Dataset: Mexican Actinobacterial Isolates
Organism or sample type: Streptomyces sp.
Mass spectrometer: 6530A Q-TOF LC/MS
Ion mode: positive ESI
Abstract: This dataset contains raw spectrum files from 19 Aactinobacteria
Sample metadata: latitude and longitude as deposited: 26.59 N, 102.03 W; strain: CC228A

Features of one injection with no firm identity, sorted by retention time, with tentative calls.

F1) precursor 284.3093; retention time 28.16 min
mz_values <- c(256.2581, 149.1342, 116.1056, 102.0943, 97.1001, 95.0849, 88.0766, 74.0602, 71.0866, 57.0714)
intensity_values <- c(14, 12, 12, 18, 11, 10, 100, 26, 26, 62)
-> Low-mass fragments fit 74.0602 C3H8NO+, 71.0866 C5H11+, 57.0714 C4H9+.

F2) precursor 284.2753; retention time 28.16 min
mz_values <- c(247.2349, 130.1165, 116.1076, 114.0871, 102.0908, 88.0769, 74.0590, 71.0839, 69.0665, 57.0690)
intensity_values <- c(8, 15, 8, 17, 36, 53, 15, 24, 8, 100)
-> Low-mass fragments fit 74.0590 C3H8NO+, 71.0839 C5H11+, 57.0690 C4H9+.

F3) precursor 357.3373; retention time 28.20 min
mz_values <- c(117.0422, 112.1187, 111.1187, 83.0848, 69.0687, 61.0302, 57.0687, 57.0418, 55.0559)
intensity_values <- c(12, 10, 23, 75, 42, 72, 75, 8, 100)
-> Ion formula probably C22H45O3+.
Peak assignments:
55.0559 C4H7+
57.0687 C4H9+
61.0302 C2H5O2+
69.0687 C5H9+
83.0848 C6H11+
111.1187 C8H15+

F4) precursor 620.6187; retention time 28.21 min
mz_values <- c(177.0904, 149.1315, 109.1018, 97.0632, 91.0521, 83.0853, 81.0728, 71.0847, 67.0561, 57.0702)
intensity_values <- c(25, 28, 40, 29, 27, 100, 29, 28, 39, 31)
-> Low-mass fragments fit 109.1018 C8H13+, 83.0853 C6H11+, 71.0847 C5H11+, 67.0561 C5H7+, 57.0702 C4H9+. Ranked ion formulas (unconfirmed): C44H78N+ (43% of fragment height).

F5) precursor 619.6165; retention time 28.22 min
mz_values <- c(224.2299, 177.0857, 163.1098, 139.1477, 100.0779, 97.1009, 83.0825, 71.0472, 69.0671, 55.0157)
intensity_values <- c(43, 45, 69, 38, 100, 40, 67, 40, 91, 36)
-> Low-mass fragments fit 139.1477 C10H19+, 97.1009 C7H13+.

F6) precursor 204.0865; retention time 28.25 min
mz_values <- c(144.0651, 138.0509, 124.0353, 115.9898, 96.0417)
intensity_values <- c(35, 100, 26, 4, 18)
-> Composition C8H14NO5+; not identified further.
Peak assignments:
144.0651 C6H10NO3+ loss of C2H4O2
Chance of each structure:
N-acetylglucosamine, CC(=O)NC1C(O)OC(CO)C(O)C1O as [M+H-H2O]+, p=0.30
N-Acetyl-D-Mannosamine, CC(=O)NC(C=O)C(O)C(O)C(O)CO as [M+H-H2O]+, p=0.16
CC(=O)NC1C(O)C(O)OC(CO)C1O as [M+H-H2O]+, p=0.12
CC(=O)NC1=C(O)C(O)C(CO)OC1 as [M+H]+, p=0.06
something else, p=0.36

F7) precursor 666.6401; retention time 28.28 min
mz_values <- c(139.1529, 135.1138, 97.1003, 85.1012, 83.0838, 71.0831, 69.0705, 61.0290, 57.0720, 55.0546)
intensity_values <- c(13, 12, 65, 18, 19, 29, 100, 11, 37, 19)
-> Ion formula probably C42H84NO4+.
Peak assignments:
55.0546 C4H7+
61.0290 C2H5O2+
69.0705 C5H9+
83.0838 C6H11+
85.1012 C6H13+
97.1003 C7H13+

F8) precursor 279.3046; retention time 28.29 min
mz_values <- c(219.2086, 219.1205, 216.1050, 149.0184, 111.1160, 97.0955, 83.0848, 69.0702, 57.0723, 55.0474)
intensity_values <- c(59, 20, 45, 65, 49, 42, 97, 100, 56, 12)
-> Composition C20H39+; not identified further. Some main peaks are unassigned, so the spectrum may be mixed.
